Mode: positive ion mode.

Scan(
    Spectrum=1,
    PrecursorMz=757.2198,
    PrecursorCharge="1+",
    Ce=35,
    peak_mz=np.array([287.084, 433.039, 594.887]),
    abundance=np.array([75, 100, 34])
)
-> Tentative composition C33H41O20+. A better scan would help confirm this. (p = 0.69). Retention 29.6 min.
Peak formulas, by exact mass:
433.039 = C19H13O12+

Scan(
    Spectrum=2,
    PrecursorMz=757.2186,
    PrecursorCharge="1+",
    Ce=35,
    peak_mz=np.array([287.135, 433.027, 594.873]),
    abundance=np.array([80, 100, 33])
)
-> Tentative composition C33H41O20+. A better scan would help confirm this. (p = 0.69). Retention 29.6 min.
Peak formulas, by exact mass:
287.135 = C10H23O9+

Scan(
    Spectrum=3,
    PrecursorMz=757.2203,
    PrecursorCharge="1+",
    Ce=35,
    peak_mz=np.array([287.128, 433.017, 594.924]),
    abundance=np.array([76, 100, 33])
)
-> Tentative composition C33H41O20+. A better scan would help confirm this. Much of the strong signal is not assigned to this ion. Retention 29.6 min.

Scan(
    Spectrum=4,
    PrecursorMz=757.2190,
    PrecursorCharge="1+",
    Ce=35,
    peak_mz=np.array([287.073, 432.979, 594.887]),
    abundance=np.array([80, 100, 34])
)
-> Tentative composition C33H41O20+. A better scan would help confirm this. Much of the strong signal is not assigned to this ion. Retention 29.6 min.

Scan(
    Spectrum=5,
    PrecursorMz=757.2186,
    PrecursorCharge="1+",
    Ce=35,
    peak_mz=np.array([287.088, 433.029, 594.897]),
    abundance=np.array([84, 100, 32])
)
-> Tentative composition C33H41O20+. (p = 0.60). Retention 29.6 min.

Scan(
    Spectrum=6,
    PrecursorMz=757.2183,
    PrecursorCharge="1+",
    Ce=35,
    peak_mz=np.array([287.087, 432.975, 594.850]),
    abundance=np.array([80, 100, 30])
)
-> Tentative composition C33H41O20+. (p = 0.53). Retention 29.8 min.
Peak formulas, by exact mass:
432.975 = C10H9O19+

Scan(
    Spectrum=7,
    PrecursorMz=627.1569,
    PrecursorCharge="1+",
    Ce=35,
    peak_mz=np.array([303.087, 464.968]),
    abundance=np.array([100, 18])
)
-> Tentative composition C27H31O17+. (p = 0.64). Retention 32.5 min.
Peak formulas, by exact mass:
303.087 = C16H15O6+

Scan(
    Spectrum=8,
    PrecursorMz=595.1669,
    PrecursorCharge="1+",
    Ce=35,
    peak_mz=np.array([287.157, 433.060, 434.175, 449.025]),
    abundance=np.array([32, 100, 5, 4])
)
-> Tentative composition C27H31O15+. A better scan would help confirm this. (p = 0.71). Retention 33.3 min.
Peak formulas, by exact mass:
433.060 = C16H17O14+

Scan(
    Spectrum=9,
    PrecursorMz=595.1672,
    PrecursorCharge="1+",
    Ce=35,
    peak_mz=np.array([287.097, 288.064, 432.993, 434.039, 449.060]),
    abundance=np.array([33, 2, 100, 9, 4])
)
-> Tentative composition C27H31O15+. Much of the strong signal is not assigned to this ion. Retention 33.4 min.

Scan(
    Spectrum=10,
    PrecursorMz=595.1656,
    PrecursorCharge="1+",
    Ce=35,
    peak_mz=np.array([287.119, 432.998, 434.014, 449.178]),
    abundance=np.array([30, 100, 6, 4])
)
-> Tentative composition C27H31O15+. A better scan would help confirm this. Much of the strong signal is not assigned to this ion. Retention 33.4 min.

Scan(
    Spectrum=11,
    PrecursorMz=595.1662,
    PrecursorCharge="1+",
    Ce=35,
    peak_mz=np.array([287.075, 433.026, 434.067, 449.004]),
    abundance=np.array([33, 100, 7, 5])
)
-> Tentative composition C27H31O15+. A better scan would help confirm this. (p = 0.71). Retention 33.4 min.
Peak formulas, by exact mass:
287.075 = C12H15O8+
433.026 = C15H13O15+

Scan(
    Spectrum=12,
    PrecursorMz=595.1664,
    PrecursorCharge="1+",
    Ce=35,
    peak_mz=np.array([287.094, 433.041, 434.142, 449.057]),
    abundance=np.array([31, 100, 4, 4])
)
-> Tentative composition C27H31O15+. (p = 0.72). Retention 33.4 min.
Peak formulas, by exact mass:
287.094 = C16H15O5+
433.041 = C19H13O12+
449.057 = C16H17O15+

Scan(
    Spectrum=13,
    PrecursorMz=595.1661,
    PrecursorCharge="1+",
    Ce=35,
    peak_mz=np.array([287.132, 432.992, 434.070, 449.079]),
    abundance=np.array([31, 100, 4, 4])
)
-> Tentative composition C27H31O15+. A better scan would help confirm this. Much of the strong signal is not assigned to this ion. Retention 33.4 min.

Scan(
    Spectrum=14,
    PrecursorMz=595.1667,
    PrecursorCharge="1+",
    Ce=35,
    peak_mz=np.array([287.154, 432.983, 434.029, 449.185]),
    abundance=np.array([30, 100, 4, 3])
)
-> Tentative composition C27H31O15+. A better scan would help confirm this. Much of the strong signal is not assigned to this ion. Retention 33.4 min.

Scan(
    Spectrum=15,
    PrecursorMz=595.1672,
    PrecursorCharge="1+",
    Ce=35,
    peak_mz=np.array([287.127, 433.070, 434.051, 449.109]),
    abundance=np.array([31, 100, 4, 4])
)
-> Tentative composition C27H31O15+. A better scan would help confirm this. Much of the strong signal is not assigned to this ion. Retention 33.5 min.

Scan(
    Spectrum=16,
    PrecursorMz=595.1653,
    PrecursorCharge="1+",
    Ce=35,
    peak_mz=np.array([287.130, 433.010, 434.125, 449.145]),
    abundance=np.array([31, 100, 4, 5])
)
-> Tentative composition C27H31O15+. A better scan would help confirm this. Much of the strong signal is not assigned to this ion. Retention 33.5 min.

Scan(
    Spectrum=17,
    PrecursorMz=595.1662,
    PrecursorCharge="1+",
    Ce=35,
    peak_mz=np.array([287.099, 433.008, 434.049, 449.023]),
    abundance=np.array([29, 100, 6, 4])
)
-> Tentative composition C27H31O15+. A better scan would help confirm this. Much of the strong signal is not assigned to this ion. Retention 33.5 min.

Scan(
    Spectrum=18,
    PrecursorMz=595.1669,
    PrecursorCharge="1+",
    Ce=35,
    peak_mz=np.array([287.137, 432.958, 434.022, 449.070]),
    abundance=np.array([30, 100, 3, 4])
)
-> Tentative composition C27H31O15+. A better scan would help confirm this. Much of the strong signal is not assigned to this ion. Retention 33.5 min.

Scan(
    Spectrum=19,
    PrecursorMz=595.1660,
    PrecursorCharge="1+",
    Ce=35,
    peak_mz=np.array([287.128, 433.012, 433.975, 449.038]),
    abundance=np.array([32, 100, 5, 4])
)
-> Tentative composition C27H31O15+. A better scan would help confirm this. Much of the strong signal is not assigned to this ion. Retention 33.5 min.

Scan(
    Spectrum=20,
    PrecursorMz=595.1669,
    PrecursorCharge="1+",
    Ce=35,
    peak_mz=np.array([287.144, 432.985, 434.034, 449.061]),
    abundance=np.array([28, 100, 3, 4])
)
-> Tentative composition C27H31O15+. A better scan would help confirm this. Much of the strong signal is not assigned to this ion. Retention 33.5 min.

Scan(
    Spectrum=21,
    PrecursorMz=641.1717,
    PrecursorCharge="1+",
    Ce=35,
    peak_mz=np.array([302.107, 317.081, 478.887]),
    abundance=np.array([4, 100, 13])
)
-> Tentative composition C28H33O17+. A better scan would help confirm this. (p = 0.69). Retention 33.6 min.
Peak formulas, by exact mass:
317.081 = C20H13O4+

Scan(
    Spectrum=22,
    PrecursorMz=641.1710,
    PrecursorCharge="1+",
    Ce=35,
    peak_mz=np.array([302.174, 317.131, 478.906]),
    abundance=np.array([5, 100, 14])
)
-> [M+H]+ of C28H32O17; a weak lead is Isorhamnetin-3,7-di-O-glucoside, COc1cc(-c2oc3cc(OC4OC(CO)C(O)C(O)C4O)cc(O)c3c(=O)c2OC2OC(CO)C(O)C(O)C2O)ccc1O or something close to it. A better scan would help confirm this. (p = 0.67). Retention 33.7 min.
Structure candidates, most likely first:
Isorhamnetin-3,7-di-O-glucoside, COc1cc(-c2oc3cc(OC4OC(CO)C(O)C(O)C4O)cc(O)c3c(=O)c2OC2OC(CO)C(O)C(O)C2O)ccc1O as [M+H]+, p=0.18
Isorhamnetin 3-gentiobioside, COc1cc(-c2oc3cc(O)cc(O)c3c(=O)c2OC2OC(COC3OC(CO)C(O)C(O)C3O)C(O)C(O)C2O)ccc1O as [M+H]+, p=0.05
COc1c(-c2ccc(OC3OC(CO)C(O)C(O)C3O)c(O)c2)oc2cc(OC3OC(CO)C(O)C(O)C3O)cc(O)c2c1=O as [M+H]+, p=0.03
Petunidin 3,5-O-diglucoside, COc1cc(-c2[o+]c3cc(O)cc(OC4OC(CO)C(O)C(O)C4O)c3cc2OC2OC(CO)C(O)C(O)C2O)cc(O)c1O as [M]+, p=0.03
Petunidin 3-gentiobioside, COc1cc(-c2[o+]c3cc(O)cc(O)c3cc2OC2OC(COC3OC(CO)C(O)C(O)C3O)C(O)C(O)C2O)cc(O)c1O as [M]+, p=0.03
other, p=0.68
Peak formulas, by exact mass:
317.131 = C25H17+

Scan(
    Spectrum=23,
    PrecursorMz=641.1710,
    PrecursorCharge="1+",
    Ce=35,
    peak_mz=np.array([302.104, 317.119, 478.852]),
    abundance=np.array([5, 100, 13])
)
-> [M+H]+ of C28H32O17; a weak lead is Isorhamnetin-3,7-di-O-glucoside, COc1cc(-c2oc3cc(OC4OC(CO)C(O)C(O)C4O)cc(O)c3c(=O)c2OC2OC(CO)C(O)C(O)C2O)ccc1O or something close to it. A better scan would help confirm this. (p = 0.67). Retention 33.7 min.
Structure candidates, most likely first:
Isorhamnetin-3,7-di-O-glucoside, COc1cc(-c2oc3cc(OC4OC(CO)C(O)C(O)C4O)cc(O)c3c(=O)c2OC2OC(CO)C(O)C(O)C2O)ccc1O as [M+H]+, p=0.18
Isorhamnetin 3-gentiobioside, COc1cc(-c2oc3cc(O)cc(O)c3c(=O)c2OC2OC(COC3OC(CO)C(O)C(O)C3O)C(O)C(O)C2O)ccc1O as [M+H]+, p=0.05
COc1c(-c2ccc(OC3OC(CO)C(O)C(O)C3O)c(O)c2)oc2cc(OC3OC(CO)C(O)C(O)C3O)cc(O)c2c1=O as [M+H]+, p=0.03
Petunidin 3,5-O-diglucoside, COc1cc(-c2[o+]c3cc(O)cc(OC4OC(CO)C(O)C(O)C4O)c3cc2OC2OC(CO)C(O)C(O)C2O)cc(O)c1O as [M]+, p=0.03
Petunidin 3-gentiobioside, COc1cc(-c2[o+]c3cc(O)cc(O)c3cc2OC2OC(COC3OC(CO)C(O)C(O)C3O)C(O)C(O)C2O)cc(O)c1O as [M]+, p=0.03
other, p=0.68
Peak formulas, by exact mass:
317.119 = C21H17O3+

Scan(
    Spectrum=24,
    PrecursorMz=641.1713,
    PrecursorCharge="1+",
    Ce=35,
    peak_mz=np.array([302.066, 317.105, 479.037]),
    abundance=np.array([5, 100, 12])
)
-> Tentative composition C28H33O17+. A better scan would help confirm this. (p = 0.69). Retention 33.7 min.

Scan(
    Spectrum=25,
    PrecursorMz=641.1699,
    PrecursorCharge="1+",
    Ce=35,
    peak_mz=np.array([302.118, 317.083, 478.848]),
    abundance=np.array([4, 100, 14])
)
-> Tentative composition C28H33O17+. A better scan would help confirm this. (p = 0.69). Retention 33.7 min.
Peak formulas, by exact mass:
317.083 = C20H13O4+

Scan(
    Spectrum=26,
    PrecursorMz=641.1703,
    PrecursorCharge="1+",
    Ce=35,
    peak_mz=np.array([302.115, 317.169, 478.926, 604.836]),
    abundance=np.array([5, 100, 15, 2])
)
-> Tentative composition C28H33O17+. A better scan would help confirm this. Much of the strong signal is not assigned to this ion. Retention 33.8 min.

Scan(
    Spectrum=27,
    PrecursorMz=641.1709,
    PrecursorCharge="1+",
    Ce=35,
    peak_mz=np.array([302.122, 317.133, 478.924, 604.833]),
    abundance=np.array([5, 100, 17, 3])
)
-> Tentative composition C28H33O17+. A better scan would help confirm this. (p = 0.69). Retention 33.8 min.
Peak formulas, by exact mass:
317.133 = C25H17+

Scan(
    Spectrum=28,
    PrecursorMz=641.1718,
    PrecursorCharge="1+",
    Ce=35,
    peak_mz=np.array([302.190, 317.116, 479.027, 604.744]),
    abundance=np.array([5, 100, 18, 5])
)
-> Tentative composition C28H33O17+. A better scan would help confirm this. (p = 0.69). Retention 33.8 min.
Peak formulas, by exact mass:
317.116 = C21H17O3+
479.027 = C16H15O17+

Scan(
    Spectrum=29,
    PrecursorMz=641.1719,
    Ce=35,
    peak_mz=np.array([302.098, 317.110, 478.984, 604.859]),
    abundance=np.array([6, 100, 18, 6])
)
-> Tentative composition C28H33O17+. A better scan would help confirm this. (p = 0.69). Retention 33.8 min.
Peak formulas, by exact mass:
317.110 = C10H21O11+

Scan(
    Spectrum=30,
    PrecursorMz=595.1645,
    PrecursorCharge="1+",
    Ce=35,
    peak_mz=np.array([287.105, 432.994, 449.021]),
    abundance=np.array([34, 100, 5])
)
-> Tentative composition C27H31O15+. A better scan would help confirm this. Much of the strong signal is not assigned to this ion. Retention 34.0 min.

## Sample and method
Listed for the study as a whole: Lotus japonicus, blank sample
Acquired on: LTQ-FT (Thermo Fisher Scientific)
This injection: tissue: flower; organism: Lotus japonicus; ecotype: MG-20
Project: Lotus japonicus flower metabolite analysis
Accession: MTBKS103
